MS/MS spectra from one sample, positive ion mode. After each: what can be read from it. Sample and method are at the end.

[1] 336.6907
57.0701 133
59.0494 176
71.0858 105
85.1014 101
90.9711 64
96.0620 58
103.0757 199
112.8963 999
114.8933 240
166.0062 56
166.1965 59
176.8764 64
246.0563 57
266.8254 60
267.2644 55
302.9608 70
Reads as inorganic or metal-containing ion. RT 1225 s. CE 35.

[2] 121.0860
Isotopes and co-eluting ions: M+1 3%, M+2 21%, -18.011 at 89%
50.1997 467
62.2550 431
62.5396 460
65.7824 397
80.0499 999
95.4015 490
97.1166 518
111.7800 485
Best ion formula, uncertain: C5H13O3+. A better scan would help confirm this. Some main peaks are unassigned, so the spectrum may be mixed. RT 1228 s. CE 35.

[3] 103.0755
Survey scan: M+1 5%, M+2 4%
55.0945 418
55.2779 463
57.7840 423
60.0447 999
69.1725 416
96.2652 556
Ion formula C5H11O2+; adduct and structure open. A better scan would help confirm this. Some main peaks are unassigned, so the spectrum may be mixed. RT 1223 s. CE 35.

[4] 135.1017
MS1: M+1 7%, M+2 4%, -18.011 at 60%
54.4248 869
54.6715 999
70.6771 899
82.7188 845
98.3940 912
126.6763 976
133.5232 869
Ion formula C6H15O3+; adduct and structure open. A better scan would help confirm this. Some main peaks are unassigned, so the spectrum may be mixed. RT 1227 s. CE 35.

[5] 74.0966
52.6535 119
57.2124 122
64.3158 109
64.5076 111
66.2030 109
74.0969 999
Best ion formula, uncertain: C4H12N+. A better scan would help confirm this. RT 1228 s. CE 35.

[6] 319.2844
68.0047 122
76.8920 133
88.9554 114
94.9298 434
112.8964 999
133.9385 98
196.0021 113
Best ion formula, uncertain: C18H39O4+. This ion alone may not settle the call. Some main peaks are unassigned, so the spectrum may be mixed. The spectrum may be mixed. RT 1228 s. CE 35.

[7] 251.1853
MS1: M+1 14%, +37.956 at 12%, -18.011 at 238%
57.0338 190 C3H5O+
59.0495 999 C3H7O+
61.9445 48
68.0699 54
71.9771 49
99.1297 60
102.9787 63
117.0915 77 C6H13O2+
176.8761 106
178.7923 69
[M+H]+ of C12H26O5; best candidate, uncertain: Tetrapropylene glycol, CC(O)COC(C)COC(C)COC(C)CO. A better scan would help confirm this. RT 1227 s. CE 35.
Possible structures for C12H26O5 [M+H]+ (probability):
  59% Tetrapropylene glycol, CC(O)COC(C)COC(C)COC(C)CO
  7% CC(O)COC(C)COCC(C)OCC(C)O
  4% CCC(O)OC(C)COCC(C)OC(O)CC
  3% 1-[2-[2-(2-hydroxypropoxy)propoxy]propoxy]propan-2-ol, CC(O)COCC(C)OCC(C)OCC(C)O
  27% none of these

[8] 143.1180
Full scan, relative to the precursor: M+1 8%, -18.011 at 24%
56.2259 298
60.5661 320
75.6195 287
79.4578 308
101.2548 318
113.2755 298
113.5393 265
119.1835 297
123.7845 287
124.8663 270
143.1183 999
Ion formula C7H15N2O+; adduct and structure open. A better scan would help confirm this. Some main peaks are unassigned, so the spectrum may be mixed. RT 1225 s. CE 35.

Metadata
Source: Vibrio cholerae
Instrument: Thermo Fusion Orbitrap
Sample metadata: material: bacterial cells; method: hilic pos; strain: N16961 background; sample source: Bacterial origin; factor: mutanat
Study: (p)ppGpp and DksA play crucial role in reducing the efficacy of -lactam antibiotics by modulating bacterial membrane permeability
